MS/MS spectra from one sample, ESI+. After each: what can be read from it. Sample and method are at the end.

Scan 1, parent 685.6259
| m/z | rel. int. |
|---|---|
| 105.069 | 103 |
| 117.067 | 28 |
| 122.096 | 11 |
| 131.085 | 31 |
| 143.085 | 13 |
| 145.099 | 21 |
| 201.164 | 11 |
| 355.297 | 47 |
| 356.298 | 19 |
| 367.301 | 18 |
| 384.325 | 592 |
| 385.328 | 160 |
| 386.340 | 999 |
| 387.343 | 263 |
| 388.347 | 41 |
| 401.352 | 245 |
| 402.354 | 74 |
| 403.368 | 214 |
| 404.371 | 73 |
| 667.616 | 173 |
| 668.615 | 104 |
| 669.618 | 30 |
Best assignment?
Ion formula probably C44H81N2O3+. Confidence 0.59. Observed at 664 s.
Peak formulas, by exact mass: m/z 105.069 C8H9+ | m/z 355.297 C25H39O+ | m/z 384.325 C26H42NO+ | m/z 386.340 C26H44NO+ | m/z 401.352 C26H45N2O+ | m/z 403.368 C26H47N2O+ | m/z 667.616 C44H79N2O2+ (loss of H2O)
Possible structures for C44H80N2O3 [M+H]+ (probability): 26% CCCCCCCCCCCCCCCCCC(=O)NCc1cccc(CNC(=O)CCCCCCCCCCC(O)CCCCCC)c1 | 74% none of these

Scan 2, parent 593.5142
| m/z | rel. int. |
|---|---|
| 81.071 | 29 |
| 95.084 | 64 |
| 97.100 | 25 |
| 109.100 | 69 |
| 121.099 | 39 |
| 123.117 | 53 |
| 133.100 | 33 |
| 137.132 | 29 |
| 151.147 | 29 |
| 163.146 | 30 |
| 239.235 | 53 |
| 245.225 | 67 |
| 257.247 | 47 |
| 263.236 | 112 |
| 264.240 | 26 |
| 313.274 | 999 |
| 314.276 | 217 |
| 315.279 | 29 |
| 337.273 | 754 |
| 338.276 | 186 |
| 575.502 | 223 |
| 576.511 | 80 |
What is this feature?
Ion formula probably C37H69O5+. Observed at 669 s.
Peak formulas, by exact mass: m/z 95.084 C7H11+ | m/z 109.100 C8H13+ | m/z 123.117 C9H15+ | m/z 239.235 C16H31O+ | m/z 245.225 C18H29+ | m/z 257.247 C16H33O2+ | m/z 263.236 C18H31O+ | m/z 313.274 C19H37O3+ | m/z 337.273 C21H37O3+ | m/z 575.502 C37H67O4+ (loss of H2O)

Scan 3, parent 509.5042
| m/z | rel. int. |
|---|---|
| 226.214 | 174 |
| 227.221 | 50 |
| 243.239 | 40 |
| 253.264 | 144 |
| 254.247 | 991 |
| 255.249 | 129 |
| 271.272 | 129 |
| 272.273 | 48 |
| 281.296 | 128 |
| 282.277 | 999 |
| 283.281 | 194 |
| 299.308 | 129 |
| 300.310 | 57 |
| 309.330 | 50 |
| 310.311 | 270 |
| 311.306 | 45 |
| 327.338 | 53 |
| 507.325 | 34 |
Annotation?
[M+H]+ of C32H64N2O2; a weak lead is N-[2-(tetradecanoylamino)ethyl]hexadecanamide, CCCCCCCCCCCCCCCC(=O)NCCNC(=O)CCCCCCCCCCCCC or something close to it. Class: Fatty Acyls. Confidence 0.50. Observed at 671 s.
Peak formulas, by exact mass: m/z 226.214 C14H28NO+ | m/z 253.264 C16H33N2+ | m/z 254.247 C16H32NO+ | m/z 271.272 C16H35N2O+ | m/z 281.296 C18H37N2+ | m/z 282.277 C18H36NO+ | m/z 310.311 C20H40NO+ | m/z 311.306 C19H39N2O+ | m/z 327.338 C20H43N2O+
Possible structures for C32H64N2O2 [M+H]+ (probability): 50% N-[2-(tetradecanoylamino)ethyl]hexadecanamide, CCCCCCCCCCCCCCCC(=O)NCCNC(=O)CCCCCCCCCCCCC | 50% none of these

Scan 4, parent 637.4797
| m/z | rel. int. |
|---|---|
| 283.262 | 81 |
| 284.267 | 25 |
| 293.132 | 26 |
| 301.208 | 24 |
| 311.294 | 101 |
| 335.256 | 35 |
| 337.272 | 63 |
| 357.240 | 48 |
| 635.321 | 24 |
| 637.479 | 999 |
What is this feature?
Ion C39H66NaO5+, likely [M+Na]+ of C39H66O5; structure open. Class: Glycerolipids. Confidence 0.77. Observed at 674 s.
Peak formulas, by exact mass: m/z 283.262 C18H35O2+ | m/z 311.294 C20H39O2+ | m/z 637.479 C39H66NaO5+ (precursor)

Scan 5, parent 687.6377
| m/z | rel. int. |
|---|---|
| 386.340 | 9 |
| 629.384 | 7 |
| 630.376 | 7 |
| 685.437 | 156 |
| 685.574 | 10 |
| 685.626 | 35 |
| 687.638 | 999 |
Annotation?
Composition C42H84N2NaO3+; not identified further. Another ion of the same compound would help confirm this. Observed at 681 s.

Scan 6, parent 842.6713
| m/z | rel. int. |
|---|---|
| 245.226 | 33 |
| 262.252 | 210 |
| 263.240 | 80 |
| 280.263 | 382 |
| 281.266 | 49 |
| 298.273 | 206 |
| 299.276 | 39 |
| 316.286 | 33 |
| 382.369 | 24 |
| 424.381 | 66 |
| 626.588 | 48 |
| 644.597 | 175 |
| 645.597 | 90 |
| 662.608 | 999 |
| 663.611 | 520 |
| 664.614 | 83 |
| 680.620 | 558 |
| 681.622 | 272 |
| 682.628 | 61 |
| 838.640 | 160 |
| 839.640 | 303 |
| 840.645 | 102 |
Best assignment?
A weak lead: HexCer 42:2;O4, C48H91NO10, [M+H]+. This scan alone may not settle the call. Confidence 0.56. Observed at 681 s.
Peak formulas, by exact mass: m/z 262.252 C18H32N+ | m/z 280.263 C18H34NO+ | m/z 298.273 C18H36NO2+ | m/z 644.597 C42H78NO3+ | m/z 662.608 C42H80NO4+ | m/z 680.620 C42H82NO5+

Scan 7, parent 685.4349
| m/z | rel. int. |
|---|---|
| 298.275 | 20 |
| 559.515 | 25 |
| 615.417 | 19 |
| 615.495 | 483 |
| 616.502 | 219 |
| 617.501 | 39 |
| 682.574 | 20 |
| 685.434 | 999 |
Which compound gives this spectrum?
Ion formula probably C42H63NaO4P+. Another ion of the same compound would help confirm this. Observed at 718 s.

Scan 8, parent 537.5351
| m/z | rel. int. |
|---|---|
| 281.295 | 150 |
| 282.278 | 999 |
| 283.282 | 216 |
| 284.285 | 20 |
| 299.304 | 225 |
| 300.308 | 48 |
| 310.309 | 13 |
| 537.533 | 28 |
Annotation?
[M+H]+ of C34H68N2O2; a weak lead is N-[2-(hexadecanoylamino)ethyl]hexadecanamide, CCCCCCCCCCCCCCCC(=O)NCCNC(=O)CCCCCCCCCCCCCCC or something close to it. Class: Fatty Acyls. Confidence 0.68. Observed at 720 s.
Peak formulas, by exact mass: m/z 281.295 C18H37N2+ | m/z 282.278 C18H36NO+ | m/z 299.304 C18H39N2O+ | m/z 537.533 C34H69N2O2+ (precursor)
Possible structures for C34H68N2O2 [M+H]+ (probability): 68% N-[2-(hexadecanoylamino)ethyl]hexadecanamide, CCCCCCCCCCCCCCCC(=O)NCCNC(=O)CCCCCCCCCCCCCCC | 32% none of these

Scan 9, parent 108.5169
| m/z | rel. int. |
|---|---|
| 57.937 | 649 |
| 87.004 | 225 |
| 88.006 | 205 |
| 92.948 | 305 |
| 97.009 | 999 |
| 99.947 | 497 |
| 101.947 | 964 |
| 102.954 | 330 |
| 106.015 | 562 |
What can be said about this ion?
Reads as inorganic or metal-containing ion. This scan alone may not settle the call. Confidence 0.68. Observed at 793 s.

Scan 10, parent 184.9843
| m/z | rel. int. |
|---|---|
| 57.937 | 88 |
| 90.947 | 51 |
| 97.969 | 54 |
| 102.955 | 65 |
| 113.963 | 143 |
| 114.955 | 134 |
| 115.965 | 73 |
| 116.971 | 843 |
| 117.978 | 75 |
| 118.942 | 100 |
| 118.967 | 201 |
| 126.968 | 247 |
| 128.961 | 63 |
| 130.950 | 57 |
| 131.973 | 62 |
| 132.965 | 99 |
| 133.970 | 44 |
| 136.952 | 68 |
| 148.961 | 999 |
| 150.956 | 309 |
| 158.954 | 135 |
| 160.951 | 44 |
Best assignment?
Reads as inorganic or metal-containing ion. Confidence 0.80. Observed at 794 s.

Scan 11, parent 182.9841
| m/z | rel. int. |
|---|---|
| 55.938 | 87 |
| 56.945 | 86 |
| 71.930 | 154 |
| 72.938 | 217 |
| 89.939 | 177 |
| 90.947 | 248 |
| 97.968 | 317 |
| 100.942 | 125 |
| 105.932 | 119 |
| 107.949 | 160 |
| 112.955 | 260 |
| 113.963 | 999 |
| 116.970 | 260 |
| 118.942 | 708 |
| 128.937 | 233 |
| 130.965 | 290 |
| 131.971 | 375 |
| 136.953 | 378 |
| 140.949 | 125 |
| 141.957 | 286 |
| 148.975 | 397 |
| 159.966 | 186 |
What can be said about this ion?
Reads as inorganic or metal-containing ion. Confidence 0.80. Observed at 806 s.

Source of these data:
Source given for the study: food metagenome
Instrument: maXis
Method: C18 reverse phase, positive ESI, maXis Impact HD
Extract: ethanol-water
Material: food
Dataset: GFOP - Food - Plate1-26;28
